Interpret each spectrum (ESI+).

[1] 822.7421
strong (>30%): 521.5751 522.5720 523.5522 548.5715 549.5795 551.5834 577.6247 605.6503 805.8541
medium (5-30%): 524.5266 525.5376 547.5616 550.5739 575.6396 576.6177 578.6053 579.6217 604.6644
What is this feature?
Ion formula probably C51H98NO6+. What was isolated is the M+2 isotope of that ion. Elutes at 27.2 min.

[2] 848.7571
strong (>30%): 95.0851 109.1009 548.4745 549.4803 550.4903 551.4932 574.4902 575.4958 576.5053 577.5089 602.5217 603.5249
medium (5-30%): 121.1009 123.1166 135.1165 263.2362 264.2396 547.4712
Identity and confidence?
Ion formula C53H100NO6+; adduct and structure open. What was isolated is the M+2 isotope of that ion. Elutes at 27.2 min.

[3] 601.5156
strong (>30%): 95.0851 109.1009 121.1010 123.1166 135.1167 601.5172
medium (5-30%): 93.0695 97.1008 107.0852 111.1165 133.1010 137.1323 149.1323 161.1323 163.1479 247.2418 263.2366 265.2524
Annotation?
Likely formula C39H70O5 ([M+H-H2O]+, ion C39H69O4+). Elutes at 27.3 min.
Peak formulas, by exact mass: 601.5172 precursor; 265.2524 C18H33O+; 263.2366 C18H31O+; 247.2418 C18H31+; 163.1479 C12H19+; 161.1323 C12H17+; 149.1323 C11H17+; 137.1323 C10H17+; 135.1167 C10H15+; 133.1010 C10H13+; 123.1166 C9H15+; 121.1010 C9H13+; 111.1165 C8H15+; 109.1009 C8H13+; 107.0852 C8H11+; 97.1008 C7H13+; 95.0851 C7H11+; 93.0695 C7H9+

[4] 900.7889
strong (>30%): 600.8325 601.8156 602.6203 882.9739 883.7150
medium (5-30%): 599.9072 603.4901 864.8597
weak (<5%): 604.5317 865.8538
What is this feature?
Ion formula C57H104NO6+; adduct and structure open. What was isolated is the M+2 isotope of that ion. Elutes at 27.3 min.

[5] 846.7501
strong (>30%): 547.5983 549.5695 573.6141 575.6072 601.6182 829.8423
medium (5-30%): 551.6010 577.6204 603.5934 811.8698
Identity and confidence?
Ion formula C53H100NO6+; adduct and structure open. A better scan would help confirm this. Elutes at 27.4 min.

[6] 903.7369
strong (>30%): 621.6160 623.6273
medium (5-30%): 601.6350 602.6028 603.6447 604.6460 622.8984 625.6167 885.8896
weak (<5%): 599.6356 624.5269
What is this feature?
Ion formula C57H100NaO6+; adduct and structure open. A better scan would help confirm this. Elutes at 27.4 min.

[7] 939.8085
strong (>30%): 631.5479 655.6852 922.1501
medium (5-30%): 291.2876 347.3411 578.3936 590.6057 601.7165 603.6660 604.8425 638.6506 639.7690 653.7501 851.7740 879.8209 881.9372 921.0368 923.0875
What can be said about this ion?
Ion formula probably C59H107N2O6+. This ion alone may not settle the call. Elutes at 27.4 min.

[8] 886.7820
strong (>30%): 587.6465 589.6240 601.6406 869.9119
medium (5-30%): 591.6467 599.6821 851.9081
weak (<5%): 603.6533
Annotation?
Ion formula C56H104NO6+; adduct and structure open. A better scan would help confirm this. Elutes at 27.5 min.

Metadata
MS platform: LTQ Velos ETD
Sample: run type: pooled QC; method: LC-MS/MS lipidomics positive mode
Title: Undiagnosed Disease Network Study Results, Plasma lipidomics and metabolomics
